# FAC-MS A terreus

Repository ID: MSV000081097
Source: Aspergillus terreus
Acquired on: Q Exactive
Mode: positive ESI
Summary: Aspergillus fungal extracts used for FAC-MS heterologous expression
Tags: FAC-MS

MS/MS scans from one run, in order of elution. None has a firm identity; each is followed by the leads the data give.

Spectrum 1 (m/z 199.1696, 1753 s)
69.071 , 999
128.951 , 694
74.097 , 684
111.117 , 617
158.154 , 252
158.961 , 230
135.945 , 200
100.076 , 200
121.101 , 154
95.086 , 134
Fragments with one fitting formula: 158.154 C9H20NO+, 111.117 C8H15+, 95.086 C7H11+.

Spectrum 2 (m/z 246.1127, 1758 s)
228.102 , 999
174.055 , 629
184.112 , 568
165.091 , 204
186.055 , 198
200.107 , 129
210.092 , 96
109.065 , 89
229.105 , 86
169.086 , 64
Fragments with one fitting formula: 109.065 C7H9O+.

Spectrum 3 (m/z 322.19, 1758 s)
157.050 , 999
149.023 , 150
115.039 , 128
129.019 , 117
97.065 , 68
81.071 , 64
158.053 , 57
Fragments with one fitting formula: 115.039 C5H7O3+, 97.065 C6H9O+.

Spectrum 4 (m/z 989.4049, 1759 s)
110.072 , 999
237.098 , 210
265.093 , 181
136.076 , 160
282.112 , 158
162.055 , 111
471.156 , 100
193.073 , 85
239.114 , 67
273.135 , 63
Fragments with one fitting formula: 136.076 C8H10NO+, 110.072 C5H8N3+. Possible markers: 136.076 (tyrosine immonium), 110.072 (histidine immonium).

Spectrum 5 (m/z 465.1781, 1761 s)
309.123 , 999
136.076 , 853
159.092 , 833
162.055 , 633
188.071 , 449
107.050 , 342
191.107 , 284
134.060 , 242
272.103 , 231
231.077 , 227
Fragments with one fitting formula: 159.092 C10H11N2+, 136.076 C8H10NO+, 107.050 C7H7O+. Possible markers: 159.092 (tryptophan immonium), 136.076 (tyrosine immonium).

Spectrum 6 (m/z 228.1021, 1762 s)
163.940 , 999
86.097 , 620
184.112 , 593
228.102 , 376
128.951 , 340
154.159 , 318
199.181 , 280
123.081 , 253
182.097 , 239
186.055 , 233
Fragments with one fitting formula: 86.097 C5H12N+. Possible markers: 86.097 (leucine or isoleucine immonium).

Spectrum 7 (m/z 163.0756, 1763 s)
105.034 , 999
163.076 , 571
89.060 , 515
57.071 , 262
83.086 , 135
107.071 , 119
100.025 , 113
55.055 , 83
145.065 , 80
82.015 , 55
No confident match or formula.

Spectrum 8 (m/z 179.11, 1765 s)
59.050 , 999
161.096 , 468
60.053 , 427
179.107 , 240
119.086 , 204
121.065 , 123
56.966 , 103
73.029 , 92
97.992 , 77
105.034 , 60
Not annotated.

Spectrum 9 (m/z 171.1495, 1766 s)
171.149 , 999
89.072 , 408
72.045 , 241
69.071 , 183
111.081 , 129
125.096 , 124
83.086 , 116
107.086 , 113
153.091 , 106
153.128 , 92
Fragments with one fitting formula: 125.096 C8H13O+, 111.081 C7H11O+, 89.072 C3H9N2O+.

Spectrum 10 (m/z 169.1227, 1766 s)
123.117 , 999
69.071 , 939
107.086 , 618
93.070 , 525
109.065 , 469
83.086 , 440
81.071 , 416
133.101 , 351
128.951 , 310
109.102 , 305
Fragments with one fitting formula: 123.117 C9H15+, 109.102 C8H13+, 109.065 C7H9O+, 107.086 C8H11+, 93.070 C7H9+.

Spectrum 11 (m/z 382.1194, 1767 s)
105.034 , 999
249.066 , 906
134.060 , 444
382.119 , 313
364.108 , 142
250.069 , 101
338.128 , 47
No annotation.

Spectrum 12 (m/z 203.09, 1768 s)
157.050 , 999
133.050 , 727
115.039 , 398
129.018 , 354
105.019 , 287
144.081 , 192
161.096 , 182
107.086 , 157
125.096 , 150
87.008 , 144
Fragments with one fitting formula: 157.050 C7H9O4+, 133.050 C5H9O4+, 129.018 C5H5O4+, 125.096 C8H13O+, 115.039 C5H7O3+, 105.019 C3H5O4+.

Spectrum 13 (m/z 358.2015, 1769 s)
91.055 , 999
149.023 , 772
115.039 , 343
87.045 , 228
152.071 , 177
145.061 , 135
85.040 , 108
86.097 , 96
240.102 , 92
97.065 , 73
Fragments with one fitting formula: 152.071 C8H10NO2+, 145.061 C5H9N2O3+, 115.039 C5H7O3+, 97.065 C6H9O+, 91.055 C7H7+, 87.045 C4H7O2+. Possible markers: 91.055 (benzyl or tropylium).

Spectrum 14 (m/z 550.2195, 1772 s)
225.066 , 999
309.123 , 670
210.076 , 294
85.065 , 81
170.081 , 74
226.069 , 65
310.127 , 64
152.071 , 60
Fragments with one fitting formula: 170.081 C8H12NO3+, 152.071 C8H10NO2+.

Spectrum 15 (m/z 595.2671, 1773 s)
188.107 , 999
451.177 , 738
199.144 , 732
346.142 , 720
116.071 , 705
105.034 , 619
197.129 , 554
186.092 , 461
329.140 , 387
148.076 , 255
Fragments with one fitting formula: 116.071 C5H10NO2+.

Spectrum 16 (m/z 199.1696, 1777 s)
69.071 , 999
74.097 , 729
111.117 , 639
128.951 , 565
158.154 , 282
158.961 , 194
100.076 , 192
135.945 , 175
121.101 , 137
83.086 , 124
Fragments with one fitting formula: 158.154 C9H20NO+, 111.117 C8H15+.

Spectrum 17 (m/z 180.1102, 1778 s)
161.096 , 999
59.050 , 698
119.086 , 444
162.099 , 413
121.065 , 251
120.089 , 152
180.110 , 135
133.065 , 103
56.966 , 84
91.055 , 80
No confident match or formula.

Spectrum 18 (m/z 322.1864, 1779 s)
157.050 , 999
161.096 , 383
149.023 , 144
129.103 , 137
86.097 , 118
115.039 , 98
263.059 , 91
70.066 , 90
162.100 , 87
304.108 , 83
Fragments with one fitting formula: 129.103 C6H13N2O+, 115.039 C5H7O3+.

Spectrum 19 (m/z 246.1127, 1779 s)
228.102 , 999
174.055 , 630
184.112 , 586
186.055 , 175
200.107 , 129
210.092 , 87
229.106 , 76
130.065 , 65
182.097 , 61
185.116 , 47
Fragments with one fitting formula: 130.065 C9H8N+.

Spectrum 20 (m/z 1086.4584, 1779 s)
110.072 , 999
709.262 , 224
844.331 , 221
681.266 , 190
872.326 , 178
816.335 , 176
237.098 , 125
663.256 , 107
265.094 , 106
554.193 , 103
Fragments with one fitting formula: 110.072 C5H8N3+. Possible markers: 110.072 (histidine immonium).

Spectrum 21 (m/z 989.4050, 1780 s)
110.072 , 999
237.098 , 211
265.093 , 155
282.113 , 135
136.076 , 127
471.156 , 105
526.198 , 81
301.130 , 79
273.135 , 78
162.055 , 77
Fragments with one fitting formula: 136.076 C8H10NO+, 110.072 C5H8N3+. Possible markers: 110.072 (histidine immonium).

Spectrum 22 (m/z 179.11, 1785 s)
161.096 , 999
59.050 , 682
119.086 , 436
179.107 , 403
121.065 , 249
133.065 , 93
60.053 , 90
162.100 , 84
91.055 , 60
No confident match or formula.

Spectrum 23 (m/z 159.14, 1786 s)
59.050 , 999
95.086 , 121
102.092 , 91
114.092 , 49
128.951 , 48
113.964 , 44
No annotation.

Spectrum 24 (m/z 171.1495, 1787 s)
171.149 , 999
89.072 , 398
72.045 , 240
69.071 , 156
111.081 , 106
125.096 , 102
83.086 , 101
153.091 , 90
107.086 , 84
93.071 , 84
Fragments with one fitting formula: 125.096 C8H13O+, 111.081 C7H11O+, 89.072 C3H9N2O+.

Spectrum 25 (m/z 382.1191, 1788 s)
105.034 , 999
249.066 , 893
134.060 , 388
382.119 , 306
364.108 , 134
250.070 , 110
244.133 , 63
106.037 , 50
Unassigned.

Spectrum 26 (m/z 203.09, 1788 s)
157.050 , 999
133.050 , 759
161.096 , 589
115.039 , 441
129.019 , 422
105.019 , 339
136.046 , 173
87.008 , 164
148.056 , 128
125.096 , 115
Fragments with one fitting formula: 157.050 C7H9O4+, 133.050 C5H9O4+, 129.019 C5H5O4+, 125.096 C8H13O+, 115.039 C5H7O3+, 105.019 C3H5O4+.

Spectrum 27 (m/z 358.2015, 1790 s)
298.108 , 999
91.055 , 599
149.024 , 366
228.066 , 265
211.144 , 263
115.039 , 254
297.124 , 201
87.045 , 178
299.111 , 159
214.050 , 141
Fragments with one fitting formula: 115.039 C5H7O3+, 91.055 C7H7+. Possible markers: 91.055 (benzyl or tropylium).

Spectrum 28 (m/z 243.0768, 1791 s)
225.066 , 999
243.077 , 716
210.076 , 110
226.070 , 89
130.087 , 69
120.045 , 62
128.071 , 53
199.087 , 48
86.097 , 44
No confident match or formula.

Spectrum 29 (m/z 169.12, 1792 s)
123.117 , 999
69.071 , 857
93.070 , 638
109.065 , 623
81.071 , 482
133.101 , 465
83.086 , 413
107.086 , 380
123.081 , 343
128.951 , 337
Fragments with one fitting formula: 123.081 C8H11O+, 109.065 C7H9O+, 93.070 C7H9+.

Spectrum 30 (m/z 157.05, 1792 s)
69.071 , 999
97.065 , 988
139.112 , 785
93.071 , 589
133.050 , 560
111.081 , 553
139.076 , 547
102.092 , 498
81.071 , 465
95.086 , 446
Fragments with one fitting formula: 97.065 C6H9O+.
